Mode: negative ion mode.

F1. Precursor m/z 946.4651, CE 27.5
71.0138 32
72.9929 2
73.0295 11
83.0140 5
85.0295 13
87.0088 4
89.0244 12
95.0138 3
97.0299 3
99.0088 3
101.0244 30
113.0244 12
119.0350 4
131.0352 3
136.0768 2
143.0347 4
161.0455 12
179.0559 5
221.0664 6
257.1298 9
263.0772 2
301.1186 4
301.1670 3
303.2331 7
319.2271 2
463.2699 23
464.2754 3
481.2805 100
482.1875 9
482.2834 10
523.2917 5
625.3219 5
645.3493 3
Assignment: Ion formula probably C45H72NO20-. Confidence 0.81.
Peaks: 71.0138 = C3H3O2- | 73.0295 = C3H5O2- | 83.0140 = C4H3O2- | 85.0295 = C4H5O2- | 89.0244 = C3H5O3- | 101.0244 = C4H5O3- | 113.0244 = C5H5O3- | 119.0350 = C4H7O4- | 161.0455 = C6H9O5- | 179.0559 = C6H11O6- | 221.0664 = C8H13O7- | 303.2331 = C20H31O2- | 463.2699 = C26H39O7- | 481.2805 = C26H41O8- | 523.2917 = C28H43O9-

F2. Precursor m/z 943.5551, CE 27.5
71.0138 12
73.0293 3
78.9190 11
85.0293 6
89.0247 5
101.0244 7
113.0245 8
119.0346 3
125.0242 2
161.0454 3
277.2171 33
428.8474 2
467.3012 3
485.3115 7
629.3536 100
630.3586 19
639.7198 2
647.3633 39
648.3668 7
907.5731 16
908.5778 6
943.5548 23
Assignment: Small ions: 113.0245 C5H5O3-, 101.0244 C4H5O3-, 89.0247 C3H5O3-, 85.0293 C4H5O2-, 71.0138 C3H3O2-.

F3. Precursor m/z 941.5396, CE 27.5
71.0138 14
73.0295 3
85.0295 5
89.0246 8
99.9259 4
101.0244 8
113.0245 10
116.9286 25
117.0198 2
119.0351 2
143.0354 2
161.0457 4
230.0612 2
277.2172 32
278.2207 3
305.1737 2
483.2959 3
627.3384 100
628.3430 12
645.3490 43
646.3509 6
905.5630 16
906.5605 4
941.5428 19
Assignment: Precursor loses HCl to 905.5630. Small ions: 113.0245 C5H5O3-, 101.0244 C4H5O3-, 89.0246 C3H5O3-, 71.0138 C3H3O2-.

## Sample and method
Organism listed for the study: Lycium chinense
Instrument: Q Exactive
Project: Reference metabolome of Lycium chinense, several tissues, redundant spectra removed
